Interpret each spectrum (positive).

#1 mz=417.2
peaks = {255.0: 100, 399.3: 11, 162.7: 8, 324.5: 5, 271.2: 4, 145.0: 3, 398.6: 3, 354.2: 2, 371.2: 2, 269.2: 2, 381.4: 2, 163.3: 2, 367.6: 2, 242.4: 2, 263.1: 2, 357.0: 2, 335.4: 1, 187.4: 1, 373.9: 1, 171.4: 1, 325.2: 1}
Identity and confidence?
Ion formula probably C19H31O6P2+. The call may need more than this one scan. RT = 6.0 min Energy setting: 35.

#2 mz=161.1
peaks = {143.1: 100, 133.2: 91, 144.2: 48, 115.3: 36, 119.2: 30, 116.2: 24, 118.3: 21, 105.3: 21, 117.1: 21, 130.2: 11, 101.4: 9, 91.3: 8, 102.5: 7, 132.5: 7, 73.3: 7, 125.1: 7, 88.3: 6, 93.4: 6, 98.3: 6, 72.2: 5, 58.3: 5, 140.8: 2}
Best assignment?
Ion formula probably C6H13N2O3+. The call may need more than this one scan. RT = 6.1 min Energy setting: 35.

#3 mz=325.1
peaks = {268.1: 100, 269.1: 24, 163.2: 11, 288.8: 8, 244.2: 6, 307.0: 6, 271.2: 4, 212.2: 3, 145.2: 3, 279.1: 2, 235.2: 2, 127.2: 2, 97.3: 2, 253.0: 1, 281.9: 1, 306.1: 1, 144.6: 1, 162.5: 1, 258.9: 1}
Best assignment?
Ion formula probably C12H21O10+. The call may need more than this one scan. RT = 6.3 min Energy setting: 35.

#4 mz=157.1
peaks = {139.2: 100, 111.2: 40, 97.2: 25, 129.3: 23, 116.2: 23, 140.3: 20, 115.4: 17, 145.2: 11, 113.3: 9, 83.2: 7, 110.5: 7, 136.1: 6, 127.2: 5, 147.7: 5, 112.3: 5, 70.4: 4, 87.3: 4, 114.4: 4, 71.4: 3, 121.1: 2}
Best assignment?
Ion formula probably C7H13N2O2+. The call may need more than this one scan. RT = 6.4 min Energy setting: 35.

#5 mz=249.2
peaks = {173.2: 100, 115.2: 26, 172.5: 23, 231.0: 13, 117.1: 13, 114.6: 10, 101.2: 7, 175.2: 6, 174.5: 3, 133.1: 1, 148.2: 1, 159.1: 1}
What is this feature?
Ion formula probably C13H29O4+. The call may need more than this one scan. RT = 6.5 min Energy setting: 35.

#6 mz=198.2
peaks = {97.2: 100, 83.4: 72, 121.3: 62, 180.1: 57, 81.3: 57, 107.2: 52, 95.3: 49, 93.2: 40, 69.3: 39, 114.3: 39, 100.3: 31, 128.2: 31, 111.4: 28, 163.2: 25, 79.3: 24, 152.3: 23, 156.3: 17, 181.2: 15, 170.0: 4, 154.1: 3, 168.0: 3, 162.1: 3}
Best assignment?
Ion formula probably C12H24NO+. The call may need more than this one scan. RT = 6.6 min Energy setting: 35.

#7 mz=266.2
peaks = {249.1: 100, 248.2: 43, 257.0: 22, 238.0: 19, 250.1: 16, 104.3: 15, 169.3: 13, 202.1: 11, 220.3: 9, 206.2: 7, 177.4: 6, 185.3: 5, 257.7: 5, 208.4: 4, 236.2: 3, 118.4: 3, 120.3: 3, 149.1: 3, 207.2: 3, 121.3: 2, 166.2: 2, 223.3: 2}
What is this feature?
Ion formula probably C13H32NO4+. The call may need more than this one scan. The spectrum may be mixed. RT = 6.8 min Energy setting: 35.

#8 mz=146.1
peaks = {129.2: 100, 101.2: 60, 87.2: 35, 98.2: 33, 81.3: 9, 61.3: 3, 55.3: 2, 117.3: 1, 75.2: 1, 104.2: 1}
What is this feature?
Ion formula probably C6H12NOS+. The call may need more than this one scan. RT = 6.9 min Energy setting: 35.

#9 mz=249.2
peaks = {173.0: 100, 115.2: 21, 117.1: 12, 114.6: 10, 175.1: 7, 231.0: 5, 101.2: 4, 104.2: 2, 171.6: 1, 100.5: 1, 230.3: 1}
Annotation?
Ion formula probably C13H29O4+. The call may need more than this one scan. RT = 7.2 min Energy setting: 35.

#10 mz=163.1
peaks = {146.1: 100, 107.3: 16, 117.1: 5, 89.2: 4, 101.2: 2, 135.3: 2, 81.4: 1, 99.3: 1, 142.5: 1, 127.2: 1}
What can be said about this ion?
Ion formula probably C6H15N2OS+. The call may need more than this one scan. RT = 7.2 min Energy setting: 35.

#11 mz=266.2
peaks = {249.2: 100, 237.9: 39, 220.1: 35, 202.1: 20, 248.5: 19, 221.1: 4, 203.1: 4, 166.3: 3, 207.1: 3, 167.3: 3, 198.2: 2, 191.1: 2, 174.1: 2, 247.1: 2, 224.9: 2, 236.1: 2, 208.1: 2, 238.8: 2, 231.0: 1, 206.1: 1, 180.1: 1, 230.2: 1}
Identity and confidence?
Ion formula probably C13H32NO4+. The call may need more than this one scan. RT = 7.6 min Energy setting: 35.

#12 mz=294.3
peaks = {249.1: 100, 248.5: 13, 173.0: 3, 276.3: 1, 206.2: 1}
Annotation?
Ion formula probably C15H36NO4+. The call may need more than this one scan. RT = 7.8 min Energy setting: 35.

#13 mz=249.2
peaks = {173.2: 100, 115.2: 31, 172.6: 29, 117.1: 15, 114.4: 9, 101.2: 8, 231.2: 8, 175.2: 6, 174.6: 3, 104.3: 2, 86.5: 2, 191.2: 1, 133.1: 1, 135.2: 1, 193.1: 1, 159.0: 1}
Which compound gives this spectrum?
Ion formula probably C13H29O4+. The call may need more than this one scan. RT = 7.8 min Energy setting: 35.

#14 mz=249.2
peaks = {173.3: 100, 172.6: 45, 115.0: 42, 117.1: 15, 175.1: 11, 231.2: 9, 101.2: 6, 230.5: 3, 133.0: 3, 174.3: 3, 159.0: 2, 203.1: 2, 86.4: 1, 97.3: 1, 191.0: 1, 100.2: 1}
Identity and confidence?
Ion formula probably C13H29O4+. The call may need more than this one scan. RT = 9.2 min Energy setting: 35.

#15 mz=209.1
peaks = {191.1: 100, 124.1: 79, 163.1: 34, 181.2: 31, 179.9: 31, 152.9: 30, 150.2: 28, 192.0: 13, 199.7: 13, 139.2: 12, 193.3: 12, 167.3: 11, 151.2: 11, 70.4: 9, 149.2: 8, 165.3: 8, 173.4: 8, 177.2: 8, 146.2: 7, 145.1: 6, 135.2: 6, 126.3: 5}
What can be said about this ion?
Ion formula probably C9H13N4O2+. The call may need more than this one scan. RT = 10.7 min Energy setting: 35.

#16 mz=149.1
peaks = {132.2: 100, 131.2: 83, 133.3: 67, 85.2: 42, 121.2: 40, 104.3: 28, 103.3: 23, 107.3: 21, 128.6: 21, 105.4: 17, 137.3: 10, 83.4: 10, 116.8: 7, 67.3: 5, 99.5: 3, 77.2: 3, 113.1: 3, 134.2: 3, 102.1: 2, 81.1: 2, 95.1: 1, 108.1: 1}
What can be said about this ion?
Ion formula probably C5H13N2OS+. The call may need more than this one scan. RT = 11.4 min Energy setting: 35.

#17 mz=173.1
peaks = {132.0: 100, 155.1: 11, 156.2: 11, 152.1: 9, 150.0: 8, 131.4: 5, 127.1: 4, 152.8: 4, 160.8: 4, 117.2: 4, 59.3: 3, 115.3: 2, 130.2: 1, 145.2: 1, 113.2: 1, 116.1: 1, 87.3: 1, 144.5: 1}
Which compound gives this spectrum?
Ion formula probably C8H17N2O2+. The call may need more than this one scan. RT = 11.8 min Energy setting: 35.

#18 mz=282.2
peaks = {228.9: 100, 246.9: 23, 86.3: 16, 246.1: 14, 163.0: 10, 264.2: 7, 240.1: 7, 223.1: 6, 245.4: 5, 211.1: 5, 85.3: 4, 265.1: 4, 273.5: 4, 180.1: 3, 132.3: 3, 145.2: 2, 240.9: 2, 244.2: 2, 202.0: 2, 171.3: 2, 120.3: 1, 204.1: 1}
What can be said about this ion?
Ion formula probably C11H24NO7+. The call may need more than this one scan. RT = 11.9 min Energy setting: 35.

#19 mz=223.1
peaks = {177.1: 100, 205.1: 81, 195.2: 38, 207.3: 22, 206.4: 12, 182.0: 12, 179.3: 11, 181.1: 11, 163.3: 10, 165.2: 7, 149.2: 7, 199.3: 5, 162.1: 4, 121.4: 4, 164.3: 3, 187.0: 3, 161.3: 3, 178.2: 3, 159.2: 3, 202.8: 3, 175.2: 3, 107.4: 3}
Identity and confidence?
Ion formula probably C11H15N2O3+. The call may need more than this one scan. RT = 12.0 min Energy setting: 35.

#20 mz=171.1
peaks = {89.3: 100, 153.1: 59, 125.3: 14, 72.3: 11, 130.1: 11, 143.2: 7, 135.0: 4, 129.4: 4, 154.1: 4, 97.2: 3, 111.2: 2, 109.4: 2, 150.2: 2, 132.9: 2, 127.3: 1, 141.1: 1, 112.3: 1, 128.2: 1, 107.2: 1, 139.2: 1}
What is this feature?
Ion formula probably C7H11N2O3+. The call may need more than this one scan. RT = 12.2 min Energy setting: 35.

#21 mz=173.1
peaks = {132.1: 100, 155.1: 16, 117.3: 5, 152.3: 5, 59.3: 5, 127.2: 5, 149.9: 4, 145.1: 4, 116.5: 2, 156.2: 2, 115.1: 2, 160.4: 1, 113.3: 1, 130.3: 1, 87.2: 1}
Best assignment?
Ion formula probably C8H17N2O2+. The call may need more than this one scan. RT = 12.5 min Energy setting: 35.

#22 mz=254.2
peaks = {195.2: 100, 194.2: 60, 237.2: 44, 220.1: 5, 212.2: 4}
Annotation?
Ion formula probably C11H20N5O2+. The call may need more than this one scan. RT = 12.9 min Energy setting: 35.

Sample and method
Organism listed for the study: Arabidopsis thaliana
Mass spectrometer: LTQ-FT (Thermo Fisher Scientific)
Sample: isolate: KDRI2022_SE20_AT0001; tissue: leaf; organism: Arabidopsis thaliana; genotype: wild-type
Title: Arabidopsis thaliana leaf metabolite analysis for a software test
